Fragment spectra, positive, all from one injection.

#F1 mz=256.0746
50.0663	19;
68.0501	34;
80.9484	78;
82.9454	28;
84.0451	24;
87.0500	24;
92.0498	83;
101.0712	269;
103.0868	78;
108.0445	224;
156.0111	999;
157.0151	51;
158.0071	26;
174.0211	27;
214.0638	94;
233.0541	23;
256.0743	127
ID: C10H14N3O3S+; most likely C10H13N3O3S as [M+H]+. No structure assigned. (p = 0.85). Retention 0.7 min.
Peak formulas, by exact mass: m/z 92.0498 C6H6N+; m/z 101.0712 C4H9N2O+; m/z 103.0868 C4H11N2O+; m/z 108.0445 C6H6NO+; m/z 156.0111 C6H6NO2S+; m/z 214.0638 C8H12N3O2S+ (C2H2O lost); m/z 256.0743 C10H14N3O3S+ (precursor)
Ranked candidates for C10H13N3O3S [M+H]+: 4-amino-N-(5-oxopyrrolidin-3-yl)benzenesulfonamide, Nc1ccc(S(=O)(=O)NC2CNC(=O)C2)cc1: 10%; N'-(4-aminophenyl)sulfonyl-3-oxobutanimidamide, CC(=O)CC(N)=NS(=O)(=O)c1ccc(N)cc1: 8%; 4-amino-N-(5-methyl-2H-1,3-oxazol-3-yl)benzenesulfonamide, CC1=CN(NS(=O)(=O)c2ccc(N)cc2)CO1: 4%; none of these: 78%

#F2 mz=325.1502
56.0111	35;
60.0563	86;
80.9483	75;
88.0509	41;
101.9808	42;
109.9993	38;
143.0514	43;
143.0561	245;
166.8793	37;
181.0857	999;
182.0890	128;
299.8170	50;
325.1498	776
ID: Tentative composition C14H21N4O5+. (p = 0.81). Retention 2.1 min.
Peak formulas, by exact mass: m/z 143.0561 C4H7N4O2+; m/z 181.0857 C10H13O3+; m/z 325.1498 C14H21N4O5+ (precursor)

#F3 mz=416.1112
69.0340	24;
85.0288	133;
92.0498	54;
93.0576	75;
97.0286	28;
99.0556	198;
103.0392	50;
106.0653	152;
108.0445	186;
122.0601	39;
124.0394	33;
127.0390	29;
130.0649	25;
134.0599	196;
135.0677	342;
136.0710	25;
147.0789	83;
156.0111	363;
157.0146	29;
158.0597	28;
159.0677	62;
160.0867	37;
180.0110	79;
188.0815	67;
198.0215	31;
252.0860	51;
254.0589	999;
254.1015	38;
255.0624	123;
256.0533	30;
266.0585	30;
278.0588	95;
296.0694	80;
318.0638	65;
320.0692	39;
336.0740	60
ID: Tentatively Cc1cc(NS(=O)(=O)c2ccc(NC3OC(CO)C(O)C(O)C3O)cc2)no1 (C16H21N3O8S, [M+H]+). Likely class: Benzene and substituted derivatives. (p = 0.63). Retention 2.3 min.
Peak formulas, by exact mass: m/z 85.0288 C4H5O2+; m/z 92.0498 C6H6N+; m/z 99.0556 C4H7N2O+; m/z 103.0392 C4H7O3+; m/z 106.0653 C7H8N+; m/z 108.0445 C6H6NO+; m/z 134.0599 C8H8NO+; m/z 135.0677 C8H9NO+•; m/z 156.0111 C6H6NO2S+; m/z 180.0110 C8H6NO2S+; m/z 188.0815 C10H10N3O+; m/z 252.0860 C12H14NO5+; m/z 254.0589 C10H12N3O3S+; m/z 278.0588 C12H12N3O3S+; m/z 296.0694 C12H14N3O4S+; m/z 318.0638 C12H16NO7S+ (C4H6N2O lost); m/z 336.0740 C12H18NO8S+ (C4H4N2 lost)
Ranked candidates for C16H21N3O8S [M+H]+: Cc1cc(NS(=O)(=O)c2ccc(NC3OC(CO)C(O)C(O)C3O)cc2)no1: 63%; none of these: 37%

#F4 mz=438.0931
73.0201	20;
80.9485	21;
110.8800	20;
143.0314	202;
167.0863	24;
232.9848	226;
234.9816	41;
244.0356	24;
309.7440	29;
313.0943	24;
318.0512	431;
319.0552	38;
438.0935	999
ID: Tentatively Cc1cc(NS(=O)(=O)c2ccc(NC3OC(CO)C(O)C(O)C3O)cc2)no1 (C16H21N3O8S, [M+Na]+). Likely class: Benzene and substituted derivatives. This ion alone may not settle the call. (p = 0.57). Retention 2.3 min.
Peak formulas, by exact mass: m/z 143.0314 C4H8NaO4+; m/z 244.0356 C6H11N3NaO4S+; m/z 318.0512 C12H13N3NaO4S+; m/z 438.0935 C16H21N3NaO8S+ (precursor)

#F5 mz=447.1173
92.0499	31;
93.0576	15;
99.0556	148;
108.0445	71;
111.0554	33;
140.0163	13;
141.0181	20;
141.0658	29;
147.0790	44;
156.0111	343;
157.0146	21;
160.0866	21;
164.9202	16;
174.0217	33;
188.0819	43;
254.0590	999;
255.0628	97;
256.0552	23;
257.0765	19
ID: Likely Cc1cc(N(C2OC(C(=O)O)C(O)C(O)C2O)S(=O)(=O)c2ccc(N)cc2)no1 (C16H19N3O9S, [M+NH4]+). (p = 0.72). Retention 2.4 min.
Peak formulas, by exact mass: m/z 99.0556 C4H7N2O+; m/z 108.0445 C6H6NO+; m/z 156.0111 C6H6NO2S+; m/z 188.0819 C10H10N3O+; m/z 254.0590 C10H12N3O3S+
Ranked candidates for C16H19N3O9S [M+NH4]+: Cc1cc(N(C2OC(C(=O)O)C(O)C(O)C2O)S(=O)(=O)c2ccc(N)cc2)no1: 72%; none of these: 28%

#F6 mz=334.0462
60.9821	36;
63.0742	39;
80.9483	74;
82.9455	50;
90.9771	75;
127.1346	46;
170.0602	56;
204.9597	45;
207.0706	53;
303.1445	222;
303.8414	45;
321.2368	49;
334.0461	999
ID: The ion is C12H13N3NaO5S+. This ion alone may not settle the call. Retention 2.5 min.

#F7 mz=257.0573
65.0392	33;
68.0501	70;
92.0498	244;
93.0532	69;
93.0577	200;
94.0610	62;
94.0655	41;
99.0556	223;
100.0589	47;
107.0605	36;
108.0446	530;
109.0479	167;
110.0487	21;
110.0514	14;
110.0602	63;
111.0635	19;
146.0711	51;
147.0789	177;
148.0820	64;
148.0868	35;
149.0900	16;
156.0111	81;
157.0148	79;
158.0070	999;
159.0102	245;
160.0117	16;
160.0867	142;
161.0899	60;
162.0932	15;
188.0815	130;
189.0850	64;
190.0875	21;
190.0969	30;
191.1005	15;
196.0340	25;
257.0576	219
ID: Fragments with one fitting formula: 110.0602 C6H8NO+, 108.0446 C6H6NO+, 92.0498 C6H6N+. Retention 2.9 min.

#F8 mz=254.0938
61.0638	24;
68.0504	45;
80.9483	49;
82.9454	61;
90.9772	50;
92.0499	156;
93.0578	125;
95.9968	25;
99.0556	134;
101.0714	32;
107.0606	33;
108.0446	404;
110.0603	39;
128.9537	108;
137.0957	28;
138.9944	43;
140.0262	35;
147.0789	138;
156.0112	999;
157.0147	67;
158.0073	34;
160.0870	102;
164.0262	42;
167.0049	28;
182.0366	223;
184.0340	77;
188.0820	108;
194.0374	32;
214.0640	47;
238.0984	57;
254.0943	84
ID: The ion is C13H17ClNO2+. This ion alone may not settle the call. Retention 3.2 min.

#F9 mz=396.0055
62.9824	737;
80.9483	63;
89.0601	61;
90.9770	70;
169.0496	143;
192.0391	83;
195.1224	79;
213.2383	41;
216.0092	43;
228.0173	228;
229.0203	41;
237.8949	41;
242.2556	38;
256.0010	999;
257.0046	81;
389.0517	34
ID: Fragments with one fitting formula: 169.0496 C8H9O4+, 89.0601 C4H9O2+. Retention 4.3 min.

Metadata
Organism: Homo sapiens
Mass spectrometer: Q Exactive
Material: blood plasma
Data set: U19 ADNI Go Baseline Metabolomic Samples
Tags: plasma
